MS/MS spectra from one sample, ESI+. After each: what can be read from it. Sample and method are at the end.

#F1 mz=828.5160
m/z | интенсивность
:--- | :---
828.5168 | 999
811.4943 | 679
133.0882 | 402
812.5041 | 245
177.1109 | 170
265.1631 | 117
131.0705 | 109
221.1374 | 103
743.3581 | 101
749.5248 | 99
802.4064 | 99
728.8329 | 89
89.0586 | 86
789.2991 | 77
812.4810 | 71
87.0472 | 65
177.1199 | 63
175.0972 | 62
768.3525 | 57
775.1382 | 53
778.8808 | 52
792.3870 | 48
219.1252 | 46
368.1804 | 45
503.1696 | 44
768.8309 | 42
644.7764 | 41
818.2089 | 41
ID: Tentative composition C36H78NO19+. RT = 5.2 min.
Peak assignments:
- 89.0586: C4H9O2+
- 131.0705: C6H11O3+
- 175.0972: C8H15O4+
- 177.1109: C8H17O4+
- 221.1374: C10H21O5+
- 265.1631: C12H25O6+
- 811.4943: C36H75O19+
- 812.4810: C35H74NO19+
- 828.5168: precursor

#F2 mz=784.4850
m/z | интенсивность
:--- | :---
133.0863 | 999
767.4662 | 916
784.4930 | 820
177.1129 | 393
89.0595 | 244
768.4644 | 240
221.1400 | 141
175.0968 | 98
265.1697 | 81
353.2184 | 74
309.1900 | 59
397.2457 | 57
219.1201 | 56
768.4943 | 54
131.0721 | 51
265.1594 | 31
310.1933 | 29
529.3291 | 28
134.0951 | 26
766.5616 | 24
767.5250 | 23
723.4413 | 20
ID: Tentative composition C34H74NO18+. RT = 5.0 min.
Peak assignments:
- 89.0595: C4H9O2+
- 133.0863: C6H13O3+
- 175.0968: C8H15O4+
- 177.1129: C8H17O4+
- 221.1400: C10H21O5+
- 309.1900: C14H29O7+
- 353.2184: C16H33O8+
- 767.4662: C34H71O18+
- 768.4644: C33H70NO18+
- 784.4930: precursor

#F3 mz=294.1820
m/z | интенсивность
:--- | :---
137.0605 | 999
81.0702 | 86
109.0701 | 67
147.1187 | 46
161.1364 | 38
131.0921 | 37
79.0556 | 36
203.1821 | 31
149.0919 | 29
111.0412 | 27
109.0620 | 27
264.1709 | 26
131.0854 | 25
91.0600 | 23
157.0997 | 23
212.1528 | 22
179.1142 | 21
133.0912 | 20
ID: Tentative composition C15H24N3O3+. RT = 7.1 min.
Peak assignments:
- 81.0702: C6H9+
- 137.0605: C8H9O2+

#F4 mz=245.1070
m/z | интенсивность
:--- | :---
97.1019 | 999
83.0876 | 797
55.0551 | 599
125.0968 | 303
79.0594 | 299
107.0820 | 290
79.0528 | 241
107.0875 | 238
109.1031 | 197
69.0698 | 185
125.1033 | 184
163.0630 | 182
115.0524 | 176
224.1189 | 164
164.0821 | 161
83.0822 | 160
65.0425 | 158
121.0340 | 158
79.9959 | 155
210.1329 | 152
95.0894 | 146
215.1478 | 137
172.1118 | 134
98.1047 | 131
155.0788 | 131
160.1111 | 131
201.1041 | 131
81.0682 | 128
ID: Tentative composition C9H17N4O2S+. A better scan would help confirm this. RT = 4.3 min

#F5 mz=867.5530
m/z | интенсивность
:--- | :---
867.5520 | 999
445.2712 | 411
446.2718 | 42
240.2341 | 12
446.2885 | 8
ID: Tentative composition C40H84N4NaO10S2+. This ion alone may not settle the call. RT = 7.1 min

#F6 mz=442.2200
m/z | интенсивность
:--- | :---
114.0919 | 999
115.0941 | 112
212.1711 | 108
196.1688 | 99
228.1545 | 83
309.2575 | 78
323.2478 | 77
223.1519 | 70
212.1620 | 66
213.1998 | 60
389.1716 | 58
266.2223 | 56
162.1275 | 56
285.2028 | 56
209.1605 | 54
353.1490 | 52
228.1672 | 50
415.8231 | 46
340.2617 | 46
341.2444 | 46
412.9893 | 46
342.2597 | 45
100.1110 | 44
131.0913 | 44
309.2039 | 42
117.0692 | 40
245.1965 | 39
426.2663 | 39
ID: [M+H]+ of C26H27N5O2; best candidate, uncertain: c1ccc(-c2nn3c(c2-c2ccnc4cc(OCCN5CCOCC5)ccc24)CCC3)nc1. RT = 5.8 min.
Ranked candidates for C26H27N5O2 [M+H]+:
- c1ccc(-c2nn3c(c2-c2ccnc4cc(OCCN5CCOCC5)ccc24)CCC3)nc1: 0.62
- other: 0.38
Peak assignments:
- 100.1110: C6H14N+
- 114.0919: C6H12NO+
- 131.0913: C4H11N4O+
- 162.1275: C11H16N+

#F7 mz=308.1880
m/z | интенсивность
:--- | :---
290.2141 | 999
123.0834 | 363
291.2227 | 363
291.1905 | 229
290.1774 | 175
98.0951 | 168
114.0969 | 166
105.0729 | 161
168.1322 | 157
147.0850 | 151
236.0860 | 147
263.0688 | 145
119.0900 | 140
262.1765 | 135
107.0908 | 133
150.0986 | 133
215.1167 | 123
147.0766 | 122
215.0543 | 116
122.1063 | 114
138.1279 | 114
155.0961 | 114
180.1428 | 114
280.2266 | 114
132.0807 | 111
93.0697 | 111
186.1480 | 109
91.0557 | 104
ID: Tentative composition C17H26NO4+. A better scan would help confirm this. Much of the strong signal is not assigned to this ion. RT = 4.2 min

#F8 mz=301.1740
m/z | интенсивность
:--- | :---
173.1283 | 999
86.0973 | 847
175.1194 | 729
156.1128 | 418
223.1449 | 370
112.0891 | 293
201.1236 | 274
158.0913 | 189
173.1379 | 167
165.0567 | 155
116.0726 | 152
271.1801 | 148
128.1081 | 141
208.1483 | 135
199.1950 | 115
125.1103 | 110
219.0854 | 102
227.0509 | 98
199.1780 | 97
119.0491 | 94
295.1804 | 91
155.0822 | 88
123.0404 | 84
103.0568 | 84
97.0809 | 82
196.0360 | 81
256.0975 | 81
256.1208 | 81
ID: Tentative composition C14H25N2O5+. The call may need more than this one scan. RT = 3.7 min.
Peak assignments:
- 86.0973: C5H12N+
- 119.0491: C8H7O+
- 123.0404: C2H7N2O4+
- 128.1081: C7H14NO+
- 155.0822: C7H11N2O2+
- 173.1283: C8H17N2O2+
- 201.1236: C9H17N2O3+
- 223.1449: C12H19N2O2+

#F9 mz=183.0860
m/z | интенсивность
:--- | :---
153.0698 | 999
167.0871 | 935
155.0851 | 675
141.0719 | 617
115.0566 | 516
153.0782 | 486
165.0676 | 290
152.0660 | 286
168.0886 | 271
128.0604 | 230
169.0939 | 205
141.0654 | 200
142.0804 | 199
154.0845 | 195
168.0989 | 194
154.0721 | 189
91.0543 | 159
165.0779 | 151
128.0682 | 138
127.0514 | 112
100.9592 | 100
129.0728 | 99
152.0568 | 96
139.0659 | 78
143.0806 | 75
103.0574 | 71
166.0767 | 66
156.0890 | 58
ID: Tentative composition C6H15O6+. Much of the strong signal is not assigned to this ion. RT = 6.5 min

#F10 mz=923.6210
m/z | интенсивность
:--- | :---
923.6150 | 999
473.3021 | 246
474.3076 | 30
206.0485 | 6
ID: Tentative composition C44H92N4NaO10S2+. This ion alone may not settle the call. RT = 8.1 min

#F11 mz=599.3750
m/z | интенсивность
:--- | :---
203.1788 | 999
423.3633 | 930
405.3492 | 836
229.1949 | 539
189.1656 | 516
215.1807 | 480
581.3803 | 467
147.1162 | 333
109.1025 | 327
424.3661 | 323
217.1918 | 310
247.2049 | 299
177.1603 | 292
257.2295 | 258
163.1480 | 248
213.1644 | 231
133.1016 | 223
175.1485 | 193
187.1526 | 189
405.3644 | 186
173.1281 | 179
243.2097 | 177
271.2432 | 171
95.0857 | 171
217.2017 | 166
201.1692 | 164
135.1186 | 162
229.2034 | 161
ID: Tentative composition C36H55O5S+. RT = 7.3 min.
Peak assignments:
- 95.0857: C7H11+
- 109.1025: C8H13+
- 133.1016: C10H13+
- 147.1162: C11H15+
- 163.1480: C12H19+
- 175.1485: C13H19+
- 187.1526: C11H23S+
- 203.1788: C15H23+
- 213.1644: C16H21+
- 229.1949: C17H25+
- 243.2097: C18H27+
- 247.2049: C17H27O+
- 257.2295: C16H33S+
- 405.3492: C30H45+

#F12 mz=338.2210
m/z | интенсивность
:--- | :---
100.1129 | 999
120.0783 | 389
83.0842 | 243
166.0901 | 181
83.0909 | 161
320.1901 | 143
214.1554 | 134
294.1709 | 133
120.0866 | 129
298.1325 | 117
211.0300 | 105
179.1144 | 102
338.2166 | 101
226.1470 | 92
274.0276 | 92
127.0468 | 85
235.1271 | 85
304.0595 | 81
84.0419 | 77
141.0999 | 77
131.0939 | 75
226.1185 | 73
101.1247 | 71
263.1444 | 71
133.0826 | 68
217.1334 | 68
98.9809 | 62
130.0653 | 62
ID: Tentative composition C21H28N3O+. RT = 2.8 min.
Ranked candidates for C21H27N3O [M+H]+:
- Metodesnitazene, CCN(CC)CCn1c(Cc2ccc(OC)cc2)nc2ccccc21: 0.50
- other: 0.50
Peak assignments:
- 83.0842: C6H11+
- 100.1129: C6H14N+
- 130.0653: C9H8N+
- 217.1334: C13H17N2O+
- 263.1444: C19H19O+

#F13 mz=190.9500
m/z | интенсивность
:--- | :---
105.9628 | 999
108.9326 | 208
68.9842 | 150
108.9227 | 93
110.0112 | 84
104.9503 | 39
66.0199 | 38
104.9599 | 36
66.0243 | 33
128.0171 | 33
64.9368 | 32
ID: Reads as inorganic or metal-containing ion. RT = 0.4 min

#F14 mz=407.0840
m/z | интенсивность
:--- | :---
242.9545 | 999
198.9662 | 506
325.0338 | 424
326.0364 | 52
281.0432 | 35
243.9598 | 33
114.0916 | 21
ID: Reads as inorganic or metal-containing ion. RT = 6.7 min

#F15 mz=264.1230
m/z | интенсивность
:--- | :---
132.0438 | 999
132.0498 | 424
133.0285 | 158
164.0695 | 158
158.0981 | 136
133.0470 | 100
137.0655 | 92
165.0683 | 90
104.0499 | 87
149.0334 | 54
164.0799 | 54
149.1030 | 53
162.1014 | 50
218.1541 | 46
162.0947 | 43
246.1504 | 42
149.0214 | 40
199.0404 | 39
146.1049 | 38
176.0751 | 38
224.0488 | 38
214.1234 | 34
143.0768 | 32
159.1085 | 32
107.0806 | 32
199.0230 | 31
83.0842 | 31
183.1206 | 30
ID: Tentative composition C14H18NO4+. RT = 3.8 min.
Peak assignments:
- 104.0499: C7H6N+
- 132.0438: C8H6NO+
- 133.0285: C8H5O2+
- 164.0695: C9H10NO2+
- 165.0683: C13H9+

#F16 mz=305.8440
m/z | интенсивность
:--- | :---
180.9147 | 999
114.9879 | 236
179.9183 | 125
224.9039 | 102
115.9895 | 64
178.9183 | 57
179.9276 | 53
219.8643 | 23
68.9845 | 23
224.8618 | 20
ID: Reads as inorganic or metal-containing ion. RT = 0.4 min

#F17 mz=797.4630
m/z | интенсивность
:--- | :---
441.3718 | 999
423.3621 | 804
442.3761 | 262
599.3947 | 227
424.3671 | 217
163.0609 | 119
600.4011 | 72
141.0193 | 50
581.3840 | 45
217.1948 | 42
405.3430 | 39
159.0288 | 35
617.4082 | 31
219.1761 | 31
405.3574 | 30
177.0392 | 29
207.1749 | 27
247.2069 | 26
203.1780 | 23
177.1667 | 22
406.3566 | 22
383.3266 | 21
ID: Tentatively Soyasaponin III, CC1(C)CC(O)C2(C)CCC3(C)C(=CCC4C5(C)CCC(OC6OC(C(=O)O)C(O)C(O)C6OC6OC(CO)C(O)C(O)C6O)C(C)(CO)C5CCC43C)C2C1 or a related isomer (C42H68O14, [M+H]+). RT = 7.2 min.
Ranked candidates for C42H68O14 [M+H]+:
- Soyasaponin III, CC1(C)CC(O)C2(C)CCC3(C)C(=CCC4C5(C)CCC(OC6OC(C(=O)O)C(O)C(O)C6OC6OC(CO)C(O)C(O)C6O)C(C)(CO)C5CCC43C)C2C1: 0.66
- CC1(C)CC2C3=CCC4C5(C)CCC(OC6OC(C(=O)O)C(O)C(O)C6OC6OC(CO)C(O)C(O)C6O)C(C)(CO)C5CCC4(C)C3(C)CCC2(C)CC1O: 0.07
- other: 0.27
Peak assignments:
- 141.0193: C6H5O4+
- 163.0609: C6H11O5+
- 217.1948: C16H25+
- 423.3621: C30H47O+
- 441.3718: C30H49O2+
- 581.3840: C29H57O11+

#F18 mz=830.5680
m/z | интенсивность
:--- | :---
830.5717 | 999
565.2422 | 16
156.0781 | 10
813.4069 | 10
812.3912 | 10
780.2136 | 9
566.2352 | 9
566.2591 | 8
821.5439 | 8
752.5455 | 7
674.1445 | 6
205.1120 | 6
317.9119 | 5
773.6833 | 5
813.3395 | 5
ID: Tentative composition C48H81NO8P+. A better scan would help confirm this. RT = 5.6 min

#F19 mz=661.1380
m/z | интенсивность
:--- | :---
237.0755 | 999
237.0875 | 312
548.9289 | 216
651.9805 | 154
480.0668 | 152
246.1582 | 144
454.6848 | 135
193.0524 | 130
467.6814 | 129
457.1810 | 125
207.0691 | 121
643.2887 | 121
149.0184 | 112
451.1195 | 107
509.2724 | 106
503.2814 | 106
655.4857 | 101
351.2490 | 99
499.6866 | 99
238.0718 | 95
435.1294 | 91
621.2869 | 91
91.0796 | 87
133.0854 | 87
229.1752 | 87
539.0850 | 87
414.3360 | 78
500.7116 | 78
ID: Tentative composition C28H30NaO17+. RT = 7.0 min.
Peak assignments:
- 133.0854: C6H13O3+
- 237.0875: C14H14NaO2+
- 539.0850: C26H19O13+

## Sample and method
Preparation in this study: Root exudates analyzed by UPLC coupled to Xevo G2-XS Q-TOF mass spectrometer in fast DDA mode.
This injection: run type: pooled QC
Data set: CoverCrop RootExudates LCMS/MS DDA
